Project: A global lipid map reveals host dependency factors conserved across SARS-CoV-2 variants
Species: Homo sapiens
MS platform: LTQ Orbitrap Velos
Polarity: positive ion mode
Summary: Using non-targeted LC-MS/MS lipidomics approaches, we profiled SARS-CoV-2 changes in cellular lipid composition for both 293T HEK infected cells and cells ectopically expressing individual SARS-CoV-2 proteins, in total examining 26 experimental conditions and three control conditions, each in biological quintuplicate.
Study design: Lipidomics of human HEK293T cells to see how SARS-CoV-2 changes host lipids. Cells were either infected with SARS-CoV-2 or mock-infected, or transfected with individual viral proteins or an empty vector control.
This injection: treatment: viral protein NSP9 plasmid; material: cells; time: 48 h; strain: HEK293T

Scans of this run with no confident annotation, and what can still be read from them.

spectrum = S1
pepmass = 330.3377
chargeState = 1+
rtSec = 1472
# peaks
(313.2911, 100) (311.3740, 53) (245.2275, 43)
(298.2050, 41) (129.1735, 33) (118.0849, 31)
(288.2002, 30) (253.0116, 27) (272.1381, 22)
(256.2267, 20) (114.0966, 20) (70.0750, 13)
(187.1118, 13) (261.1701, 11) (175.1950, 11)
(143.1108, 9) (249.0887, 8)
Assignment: Best ion formula, uncertain: C20H44NO2+. Much of the strong signal is not assigned to this ion.

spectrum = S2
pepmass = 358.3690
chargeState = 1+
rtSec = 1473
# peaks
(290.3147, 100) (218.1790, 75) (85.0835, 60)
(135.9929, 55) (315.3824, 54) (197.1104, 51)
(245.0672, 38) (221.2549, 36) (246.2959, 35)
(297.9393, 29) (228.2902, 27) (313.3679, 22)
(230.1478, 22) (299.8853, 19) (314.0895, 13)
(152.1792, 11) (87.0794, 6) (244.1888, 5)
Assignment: Best ion formula, uncertain: C22H48NO2+.

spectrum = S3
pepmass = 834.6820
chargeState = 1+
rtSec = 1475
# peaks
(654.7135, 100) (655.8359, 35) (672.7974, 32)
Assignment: The ion is C48H93NNaO8+. Another ion of the same compound would help confirm this.

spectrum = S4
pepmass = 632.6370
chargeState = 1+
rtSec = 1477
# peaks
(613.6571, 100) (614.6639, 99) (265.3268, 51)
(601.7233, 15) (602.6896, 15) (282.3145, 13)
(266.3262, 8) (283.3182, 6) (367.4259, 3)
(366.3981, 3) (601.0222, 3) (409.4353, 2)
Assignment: Reads as inorganic or metal-containing ion. Estimated probability 0.80.

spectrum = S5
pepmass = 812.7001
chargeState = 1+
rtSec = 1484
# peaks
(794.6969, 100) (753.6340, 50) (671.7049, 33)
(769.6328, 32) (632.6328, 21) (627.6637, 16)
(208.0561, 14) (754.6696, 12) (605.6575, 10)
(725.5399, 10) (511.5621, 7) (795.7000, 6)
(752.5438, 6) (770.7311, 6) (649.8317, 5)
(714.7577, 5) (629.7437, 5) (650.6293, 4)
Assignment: Best ion formula, uncertain: C48H94NO8+.

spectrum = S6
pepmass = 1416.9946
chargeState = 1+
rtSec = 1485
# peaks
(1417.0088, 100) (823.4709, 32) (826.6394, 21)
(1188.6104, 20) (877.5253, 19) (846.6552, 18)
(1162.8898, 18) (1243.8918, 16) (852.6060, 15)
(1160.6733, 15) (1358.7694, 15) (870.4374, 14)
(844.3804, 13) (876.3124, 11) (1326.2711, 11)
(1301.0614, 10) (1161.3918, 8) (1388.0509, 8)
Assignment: Best ion formula, uncertain: C77H144NO17P2+. This scan alone may not settle the call. Much of the strong signal is not assigned to this ion.

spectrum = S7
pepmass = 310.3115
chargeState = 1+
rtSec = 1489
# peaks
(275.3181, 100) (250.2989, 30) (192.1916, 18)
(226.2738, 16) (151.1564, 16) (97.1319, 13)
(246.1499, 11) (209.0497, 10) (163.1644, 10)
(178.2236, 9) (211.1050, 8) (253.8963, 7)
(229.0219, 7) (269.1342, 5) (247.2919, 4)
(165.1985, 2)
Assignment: The ion is C20H40NO+. This scan alone may not settle the call. Much of the strong signal is not assigned to this ion.

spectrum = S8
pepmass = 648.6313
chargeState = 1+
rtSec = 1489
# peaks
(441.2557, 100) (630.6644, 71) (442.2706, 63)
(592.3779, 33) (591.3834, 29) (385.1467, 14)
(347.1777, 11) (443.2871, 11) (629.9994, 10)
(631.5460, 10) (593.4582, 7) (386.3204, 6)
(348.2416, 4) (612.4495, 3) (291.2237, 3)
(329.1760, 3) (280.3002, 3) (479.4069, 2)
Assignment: The ion is C42H82NO3+. This scan alone may not settle the call. Much of the strong signal is not assigned to this ion.

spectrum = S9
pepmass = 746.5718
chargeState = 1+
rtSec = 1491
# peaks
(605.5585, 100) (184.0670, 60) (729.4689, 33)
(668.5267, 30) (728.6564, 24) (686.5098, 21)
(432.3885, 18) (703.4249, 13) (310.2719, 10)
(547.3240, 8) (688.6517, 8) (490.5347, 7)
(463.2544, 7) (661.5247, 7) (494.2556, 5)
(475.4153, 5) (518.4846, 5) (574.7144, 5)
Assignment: Best ion formula, uncertain: C41H81NO8P+.

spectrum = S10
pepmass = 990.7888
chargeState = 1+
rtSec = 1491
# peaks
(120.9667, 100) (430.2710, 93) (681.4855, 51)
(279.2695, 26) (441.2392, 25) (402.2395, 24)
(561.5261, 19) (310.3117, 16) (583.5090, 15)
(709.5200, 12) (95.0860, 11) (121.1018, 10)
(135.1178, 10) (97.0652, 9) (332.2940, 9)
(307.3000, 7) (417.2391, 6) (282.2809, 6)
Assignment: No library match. No formula scored well. By mass alone: 121.1018 C9H13+, 97.0652 C6H9O+, 95.0860 C7H11+.

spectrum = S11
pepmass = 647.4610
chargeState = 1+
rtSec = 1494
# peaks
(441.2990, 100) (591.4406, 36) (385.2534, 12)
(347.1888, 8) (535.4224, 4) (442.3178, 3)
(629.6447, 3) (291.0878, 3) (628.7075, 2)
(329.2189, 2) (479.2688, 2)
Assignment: The ion is C42H64O3P+. This scan alone may not settle the call. Much of the strong signal is not assigned to this ion.

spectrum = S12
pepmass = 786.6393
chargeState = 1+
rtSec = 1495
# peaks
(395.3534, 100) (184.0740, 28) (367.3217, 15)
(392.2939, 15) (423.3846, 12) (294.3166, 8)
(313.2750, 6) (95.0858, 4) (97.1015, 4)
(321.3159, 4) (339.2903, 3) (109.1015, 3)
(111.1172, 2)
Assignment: A weak lead: PE O-40:2, C45H88NO7P, [M+H]+. Estimated probability 0.55.
Assigned peaks: 184.0740 C5H15NO4P+; 294.3166 C20H40N+; 313.2750 C19H37O3+; 367.3217 C23H43O3+; 392.2939 C20H43NO4P+; 395.3534 C25H47O3+; 423.3846 C27H51O3+

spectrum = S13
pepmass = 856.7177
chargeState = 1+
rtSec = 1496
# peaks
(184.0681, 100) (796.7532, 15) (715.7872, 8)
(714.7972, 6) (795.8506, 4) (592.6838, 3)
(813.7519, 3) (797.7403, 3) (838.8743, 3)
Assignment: Best ion formula, uncertain: C50H99NO7P+. This scan alone may not settle the call. Much of the strong signal is not assigned to this ion.

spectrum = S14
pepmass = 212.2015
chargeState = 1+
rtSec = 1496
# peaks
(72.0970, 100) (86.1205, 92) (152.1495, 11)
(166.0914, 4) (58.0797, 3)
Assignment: Best ion formula, uncertain: C13H26NO+. Much of the strong signal is not assigned to this ion.

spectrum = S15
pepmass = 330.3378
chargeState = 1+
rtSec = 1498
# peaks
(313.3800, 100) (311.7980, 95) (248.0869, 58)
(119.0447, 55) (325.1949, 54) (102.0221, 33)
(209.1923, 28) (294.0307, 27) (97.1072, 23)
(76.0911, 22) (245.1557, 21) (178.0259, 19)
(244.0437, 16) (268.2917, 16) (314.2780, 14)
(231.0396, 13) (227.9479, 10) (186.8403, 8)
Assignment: Best ion formula, uncertain: C20H44NO2+. This scan alone may not settle the call. Much of the strong signal is not assigned to this ion.

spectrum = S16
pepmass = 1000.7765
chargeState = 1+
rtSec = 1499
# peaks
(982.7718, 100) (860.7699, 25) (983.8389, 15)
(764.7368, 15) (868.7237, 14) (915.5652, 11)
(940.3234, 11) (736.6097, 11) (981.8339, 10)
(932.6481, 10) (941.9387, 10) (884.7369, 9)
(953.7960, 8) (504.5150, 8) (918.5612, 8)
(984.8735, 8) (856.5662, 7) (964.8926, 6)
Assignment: Best ion formula, uncertain: C60H107NO8P+. This scan alone may not settle the call.

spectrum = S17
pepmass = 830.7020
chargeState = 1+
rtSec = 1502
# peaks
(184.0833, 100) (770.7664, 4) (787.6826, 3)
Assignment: The ion is C48H97NO7P+. This scan alone may not settle the call.

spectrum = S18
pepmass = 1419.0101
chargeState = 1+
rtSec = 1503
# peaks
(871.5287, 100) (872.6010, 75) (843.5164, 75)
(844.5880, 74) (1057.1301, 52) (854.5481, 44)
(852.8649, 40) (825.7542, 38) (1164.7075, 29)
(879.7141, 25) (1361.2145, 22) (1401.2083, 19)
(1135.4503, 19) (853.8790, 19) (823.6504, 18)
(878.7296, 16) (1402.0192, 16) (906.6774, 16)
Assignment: Best ion formula, uncertain: C77H146NO17P2+. Much of the strong signal is not assigned to this ion.

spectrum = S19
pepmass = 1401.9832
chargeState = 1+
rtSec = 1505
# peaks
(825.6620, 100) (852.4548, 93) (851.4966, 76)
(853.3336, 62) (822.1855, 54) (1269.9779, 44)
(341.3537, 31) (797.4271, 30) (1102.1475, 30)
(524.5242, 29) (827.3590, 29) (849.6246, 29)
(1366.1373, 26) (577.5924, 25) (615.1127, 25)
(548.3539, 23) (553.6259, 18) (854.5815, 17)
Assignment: Best ion formula, uncertain: C77H143O17P2+. Another ion of the same compound would help confirm this. Much of the strong signal is not assigned to this ion.

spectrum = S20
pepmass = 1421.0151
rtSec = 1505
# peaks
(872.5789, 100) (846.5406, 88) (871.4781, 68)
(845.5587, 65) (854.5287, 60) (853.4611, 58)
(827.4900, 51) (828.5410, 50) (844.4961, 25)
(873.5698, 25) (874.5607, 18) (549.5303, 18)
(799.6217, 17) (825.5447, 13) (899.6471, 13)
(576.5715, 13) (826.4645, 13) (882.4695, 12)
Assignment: Best ion formula, uncertain: C77H146NO17P2+. What was isolated is the M+2 isotope of that ion.

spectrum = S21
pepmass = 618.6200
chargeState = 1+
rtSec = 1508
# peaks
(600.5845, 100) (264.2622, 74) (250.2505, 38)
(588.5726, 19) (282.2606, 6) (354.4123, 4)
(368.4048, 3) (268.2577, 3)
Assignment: Probably Cer 41:1;O2, C41H81NO3, as [M+H-H2O]+. Estimated probability 0.71.
Assigned peaks: 588.5726 C39H74NO2+ (C2H6 lost); 600.5845 C41H76O2+•

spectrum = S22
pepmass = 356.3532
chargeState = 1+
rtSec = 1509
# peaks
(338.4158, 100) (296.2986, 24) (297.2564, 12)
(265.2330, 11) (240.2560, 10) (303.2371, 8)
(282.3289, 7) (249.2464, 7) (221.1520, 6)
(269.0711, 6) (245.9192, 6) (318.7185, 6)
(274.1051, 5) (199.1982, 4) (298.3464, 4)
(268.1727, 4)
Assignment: Best ion formula, uncertain: C22H46NO2+. Much of the strong signal is not assigned to this ion.

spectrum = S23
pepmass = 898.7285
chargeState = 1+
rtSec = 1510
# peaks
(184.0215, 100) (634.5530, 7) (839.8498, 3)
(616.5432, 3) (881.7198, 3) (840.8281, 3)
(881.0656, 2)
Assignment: Best ion formula, uncertain: C52H101NO8P+.

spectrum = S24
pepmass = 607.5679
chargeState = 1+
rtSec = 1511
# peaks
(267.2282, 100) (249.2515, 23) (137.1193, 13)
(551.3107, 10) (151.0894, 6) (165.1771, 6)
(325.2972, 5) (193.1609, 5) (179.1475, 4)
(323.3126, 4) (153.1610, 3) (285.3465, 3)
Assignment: The ion is C39H75O4+. This scan alone may not settle the call. Much of the strong signal is not assigned to this ion.

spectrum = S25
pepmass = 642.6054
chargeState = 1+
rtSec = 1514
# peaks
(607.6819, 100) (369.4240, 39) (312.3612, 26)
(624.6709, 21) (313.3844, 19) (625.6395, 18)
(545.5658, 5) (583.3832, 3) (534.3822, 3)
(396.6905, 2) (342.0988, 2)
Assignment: Best ion formula, uncertain: C39H80NO5+. Much of the strong signal is not assigned to this ion.
